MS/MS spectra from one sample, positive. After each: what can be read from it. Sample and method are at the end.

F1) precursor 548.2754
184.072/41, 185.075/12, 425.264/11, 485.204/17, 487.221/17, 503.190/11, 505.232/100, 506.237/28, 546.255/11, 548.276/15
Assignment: Tentative composition C27H44NNaO7P+. Likely class: Glycerophospholipids. (p = 0.89). Retention time: 372 s.
Assigned peaks: 548.276: precursor | 505.232: C25H39NaO7P+ (C2H5N lost) | 487.221: C25H37NaO6P+ (C2H7NO lost)

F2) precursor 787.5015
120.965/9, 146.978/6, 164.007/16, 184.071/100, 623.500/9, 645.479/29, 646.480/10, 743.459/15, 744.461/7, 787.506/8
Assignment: Tentative composition C43H74NNaO8P+. The selected precursor is its M+1 isotope peak. (p = 0.67). Retention time: 613 s.

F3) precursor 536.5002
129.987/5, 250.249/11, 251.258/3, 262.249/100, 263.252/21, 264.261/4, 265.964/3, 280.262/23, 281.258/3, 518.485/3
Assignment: Tentative composition C34H66NO3+. Another ion of the same compound would help confirm this. Much of the strong signal is not assigned to this ion. Retention time: 619 s.

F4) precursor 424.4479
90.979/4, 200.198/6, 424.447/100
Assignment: Tentative composition C28H58NO+. This scan alone may not settle the call. Retention time: 653 s.

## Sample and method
Source: Mus musculus
MS platform: impact
Preparation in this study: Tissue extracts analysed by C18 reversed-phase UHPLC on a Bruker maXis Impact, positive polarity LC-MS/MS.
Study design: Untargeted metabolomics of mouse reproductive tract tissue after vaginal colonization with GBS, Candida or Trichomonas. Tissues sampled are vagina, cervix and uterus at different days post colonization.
Method: C18 RP-UHPLC positive maXis Impact
Material: uterus
Treatment: GBS colonization
